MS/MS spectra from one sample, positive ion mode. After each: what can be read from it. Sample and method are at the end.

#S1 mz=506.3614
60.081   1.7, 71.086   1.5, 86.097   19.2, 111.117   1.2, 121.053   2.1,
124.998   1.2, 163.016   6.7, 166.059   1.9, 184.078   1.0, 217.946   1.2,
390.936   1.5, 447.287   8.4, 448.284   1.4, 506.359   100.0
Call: The ion is C26H53NO6P+. This scan alone may not settle the call. Estimated probability 0.98.
Peak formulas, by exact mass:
60.081 C3H10N+
71.086 C5H11+
86.097 C5H12N+
111.117 C8H15+
121.053 C7H7NO+•
447.287 C23H44O6P+ loss of C3H9N
506.359 C26H53NO6P+ (precursor)

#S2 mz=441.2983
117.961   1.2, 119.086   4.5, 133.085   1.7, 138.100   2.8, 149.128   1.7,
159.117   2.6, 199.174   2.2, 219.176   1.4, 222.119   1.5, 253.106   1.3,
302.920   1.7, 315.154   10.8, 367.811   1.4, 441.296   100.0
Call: The ion is C26H42NaO4+. Another ion of the same compound would help confirm this.

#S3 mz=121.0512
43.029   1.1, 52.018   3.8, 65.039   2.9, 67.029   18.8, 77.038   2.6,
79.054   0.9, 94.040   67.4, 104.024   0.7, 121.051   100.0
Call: [M+H]+ of C5H4N4, probably Purine, c1ncc2nc[nH]c2n1. Estimated probability 0.86.
Chance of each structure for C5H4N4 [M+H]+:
Purine, c1ncc2nc[nH]c2n1 86%
none of these 14%
Peak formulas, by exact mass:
52.018 C3H2N+ loss of C2H3N3
67.029 C3H3N2+ loss of C2H2N2
94.040 C4H4N3+ loss of HCN
121.051 C5H5N4+ (precursor)

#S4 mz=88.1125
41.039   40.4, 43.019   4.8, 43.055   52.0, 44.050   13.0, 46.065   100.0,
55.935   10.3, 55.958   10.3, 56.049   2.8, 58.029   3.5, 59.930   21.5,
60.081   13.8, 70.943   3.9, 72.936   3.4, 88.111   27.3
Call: Likely formula C5H13N ([M+H]+, ion C5H14N+). Estimated probability 0.89.
Chance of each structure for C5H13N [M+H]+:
N-ethylpropan-1-amine, CCCNCC 16%
N,N-dimethylpropan-1-amine, CCCN(C)C 8%
N-ethylpropan-2-amine, CCNC(C)C 4%
methanidyl-methyl-propan-2-ylazanium, [CH2-][NH+](C)C(C)C 3%
none of these 69%
Peak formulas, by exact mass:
41.039 C3H5+ loss of C2H9N
43.055 C3H7+ loss of C2H7N
44.050 C2H6N+ loss of C3H8
46.065 C2H8N+ loss of C3H6
60.081 C3H10N+ loss of C2H4
88.111 C5H14N+ (precursor)

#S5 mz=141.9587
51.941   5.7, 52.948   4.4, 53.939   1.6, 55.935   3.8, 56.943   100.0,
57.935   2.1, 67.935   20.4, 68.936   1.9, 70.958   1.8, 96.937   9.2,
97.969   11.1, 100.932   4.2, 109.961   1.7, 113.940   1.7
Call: Likely inorganic or metal-containing ion. Estimated probability 0.80.

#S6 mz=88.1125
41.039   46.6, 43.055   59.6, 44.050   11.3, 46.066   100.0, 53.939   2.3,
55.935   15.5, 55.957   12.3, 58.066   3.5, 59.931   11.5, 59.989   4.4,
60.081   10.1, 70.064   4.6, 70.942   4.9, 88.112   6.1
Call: Likely formula C5H13N ([M+H]+, ion C5H14N+). Estimated probability 0.89.
Chance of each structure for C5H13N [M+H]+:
N-ethylpropan-1-amine, CCCNCC 16%
N,N-dimethylpropan-1-amine, CCCN(C)C 8%
N-ethylpropan-2-amine, CCNC(C)C 4%
methanidyl-methyl-propan-2-ylazanium, [CH2-][NH+](C)C(C)C 3%
none of these 69%
Peak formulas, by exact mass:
41.039 C3H5+ loss of C2H9N
43.055 C3H7+ loss of C2H7N
44.050 C2H6N+ loss of C3H8
46.066 C2H8N+ loss of C3H6
60.081 C3H10N+ loss of C2H4
88.112 C5H14N+ (precursor)

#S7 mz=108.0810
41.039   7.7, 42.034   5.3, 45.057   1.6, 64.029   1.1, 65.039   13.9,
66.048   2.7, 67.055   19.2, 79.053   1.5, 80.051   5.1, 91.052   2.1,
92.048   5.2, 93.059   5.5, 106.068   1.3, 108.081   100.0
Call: Tentative composition C7H10N+. The call may need more than this one scan. Estimated probability 0.84.
Peak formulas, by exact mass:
41.039 C3H5+ loss of C4H5N
42.034 C2H4N+ loss of C5H6
65.039 C5H5+ loss of C2H5N
67.055 C5H7+ loss of C2H3N
108.081 C7H10N+ (precursor)

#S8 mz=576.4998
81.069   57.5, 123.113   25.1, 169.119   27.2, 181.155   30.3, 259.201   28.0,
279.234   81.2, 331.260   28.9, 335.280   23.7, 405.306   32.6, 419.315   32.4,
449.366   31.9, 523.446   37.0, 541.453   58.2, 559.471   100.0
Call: Tentative composition C36H66NO4+.

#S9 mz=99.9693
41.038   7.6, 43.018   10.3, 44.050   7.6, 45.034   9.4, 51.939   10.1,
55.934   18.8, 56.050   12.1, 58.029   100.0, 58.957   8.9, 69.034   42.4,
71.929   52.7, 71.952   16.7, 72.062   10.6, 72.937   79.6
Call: No annotation.

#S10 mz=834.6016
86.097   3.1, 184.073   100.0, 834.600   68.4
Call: Likely the lipid PC 40:6 (C48H84NO8P, [M+H]+). Estimated probability 0.84.
Peak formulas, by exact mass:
184.073 C5H15NO4P+
834.600 C48H85NO8P+ (precursor)

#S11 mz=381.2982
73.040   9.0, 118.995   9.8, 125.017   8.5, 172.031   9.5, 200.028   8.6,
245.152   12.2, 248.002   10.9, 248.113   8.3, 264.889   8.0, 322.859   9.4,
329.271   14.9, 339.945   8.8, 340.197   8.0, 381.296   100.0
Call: Fragments with one fitting formula: 73.040 C2H5N2O+.

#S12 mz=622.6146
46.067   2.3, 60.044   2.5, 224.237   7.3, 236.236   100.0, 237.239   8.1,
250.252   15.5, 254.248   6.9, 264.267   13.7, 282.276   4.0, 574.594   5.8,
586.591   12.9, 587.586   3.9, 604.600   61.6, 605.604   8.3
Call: Likely the lipid Cer 40:1;O2 (C40H79NO3, [M+H]+). Estimated probability 0.71.
Peak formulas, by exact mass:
224.237 C15H30N+
236.236 C16H30N+
250.252 C17H32N+
254.248 C16H32NO+
586.591 C40H76NO+ loss of 2 H2O
604.600 C40H78NO2+ loss of H2O

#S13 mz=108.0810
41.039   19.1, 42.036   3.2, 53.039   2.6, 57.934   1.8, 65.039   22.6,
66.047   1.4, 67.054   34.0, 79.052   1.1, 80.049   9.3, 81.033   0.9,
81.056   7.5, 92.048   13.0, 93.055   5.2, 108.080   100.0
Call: Tentative composition C7H10N+. The call may need more than this one scan. Estimated probability 0.84.
Peak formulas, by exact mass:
41.039 C3H5+ loss of C4H5N
53.039 C4H5+ loss of C3H5N
65.039 C5H5+ loss of C2H5N
67.054 C5H7+ loss of C2H3N
80.049 C5H6N+ loss of C2H4
92.048 C6H6N+ loss of CH4
108.080 C7H10N+ (precursor)

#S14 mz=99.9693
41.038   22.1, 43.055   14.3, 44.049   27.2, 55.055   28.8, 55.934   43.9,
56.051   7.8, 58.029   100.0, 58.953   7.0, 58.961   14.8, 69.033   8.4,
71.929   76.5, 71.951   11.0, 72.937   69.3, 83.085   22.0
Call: No confident match or formula.

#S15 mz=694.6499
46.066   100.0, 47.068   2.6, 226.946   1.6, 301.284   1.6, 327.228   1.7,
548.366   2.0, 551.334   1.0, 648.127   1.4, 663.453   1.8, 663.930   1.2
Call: Fragments with one fitting formula: 46.066 C2H8N+. Formula candidates: C47H84NO2+ (score 0.54, explains 46%).

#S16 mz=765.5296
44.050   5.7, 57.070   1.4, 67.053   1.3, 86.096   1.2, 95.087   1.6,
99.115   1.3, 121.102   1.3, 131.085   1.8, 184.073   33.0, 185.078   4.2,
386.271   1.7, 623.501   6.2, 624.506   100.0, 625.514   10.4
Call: The ion is C43H75NO8P+. The selected precursor is its M+1 isotope peak.

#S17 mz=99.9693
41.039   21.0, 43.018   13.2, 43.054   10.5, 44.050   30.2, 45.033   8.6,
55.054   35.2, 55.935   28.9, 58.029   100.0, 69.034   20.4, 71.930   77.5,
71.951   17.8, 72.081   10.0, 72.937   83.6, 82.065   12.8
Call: Unknown.

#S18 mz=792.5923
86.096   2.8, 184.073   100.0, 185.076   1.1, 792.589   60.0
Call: Likely the lipid PC O-38:6 (C46H82NO7P, [M+H]+). Estimated probability 0.86.
Peak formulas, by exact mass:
184.073 C5H15NO4P+
792.589 C46H83NO7P+ (precursor)

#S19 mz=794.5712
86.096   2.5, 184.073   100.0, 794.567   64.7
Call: Tentative composition C45H81NO8P+.
Peak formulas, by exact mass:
184.073 C5H15NO4P+
794.567 C45H81NO8P+ (precursor)

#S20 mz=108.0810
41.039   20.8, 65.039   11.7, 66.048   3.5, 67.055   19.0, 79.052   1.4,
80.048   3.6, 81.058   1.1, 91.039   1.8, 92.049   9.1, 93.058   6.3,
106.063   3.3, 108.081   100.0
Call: Tentative composition C7H10N+. The call may need more than this one scan. Estimated probability 0.84.
Peak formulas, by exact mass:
41.039 C3H5+ loss of C4H5N
65.039 C5H5+ loss of C2H5N
67.055 C5H7+ loss of C2H3N
92.049 C6H6N+ loss of CH4
108.081 C7H10N+ (precursor)

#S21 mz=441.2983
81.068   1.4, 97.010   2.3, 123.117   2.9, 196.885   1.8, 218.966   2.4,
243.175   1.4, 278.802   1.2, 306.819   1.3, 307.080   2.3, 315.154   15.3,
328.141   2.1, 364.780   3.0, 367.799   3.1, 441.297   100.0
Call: Tentative composition C26H42NaO4+.

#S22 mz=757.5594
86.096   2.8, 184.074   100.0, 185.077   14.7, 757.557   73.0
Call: Likely the lipid PC 34:3 (C42H78NO8P, [M+H]+). The selected precursor is its M+1 isotope peak. Estimated probability 0.88.

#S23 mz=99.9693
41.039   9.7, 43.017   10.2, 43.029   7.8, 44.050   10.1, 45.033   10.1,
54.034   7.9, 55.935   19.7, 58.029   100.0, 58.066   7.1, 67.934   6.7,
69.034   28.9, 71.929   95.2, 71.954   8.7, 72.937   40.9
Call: Not annotated.

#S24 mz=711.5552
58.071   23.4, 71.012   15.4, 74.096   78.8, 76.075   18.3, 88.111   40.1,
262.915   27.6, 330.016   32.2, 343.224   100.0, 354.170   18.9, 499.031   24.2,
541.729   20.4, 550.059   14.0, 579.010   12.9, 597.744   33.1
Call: Fragments with one fitting formula: 76.075 C3H10NO+, 74.096 C4H12N+.

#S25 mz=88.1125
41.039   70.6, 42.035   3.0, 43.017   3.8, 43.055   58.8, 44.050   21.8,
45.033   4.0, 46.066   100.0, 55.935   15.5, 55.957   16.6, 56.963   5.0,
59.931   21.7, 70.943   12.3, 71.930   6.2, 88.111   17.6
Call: Mass differences fit C3H6 to 46.066, C2H7N to 43.055. Fragments with one fitting formula: 46.066 C2H8N+.

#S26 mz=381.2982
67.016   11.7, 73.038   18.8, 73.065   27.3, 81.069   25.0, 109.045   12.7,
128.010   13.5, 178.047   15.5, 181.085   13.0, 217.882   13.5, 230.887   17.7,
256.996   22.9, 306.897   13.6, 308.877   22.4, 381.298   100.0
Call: Fragments with one fitting formula: 73.065 C4H9O+.

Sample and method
Organism or sample type: Homo sapiens
Acquired on: 6545 Q-TOF LC/MS
This injection: dose: 05 uL injection
Dataset: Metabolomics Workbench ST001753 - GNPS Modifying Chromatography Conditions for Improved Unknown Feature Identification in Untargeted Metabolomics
Tags: GNPS
Accession: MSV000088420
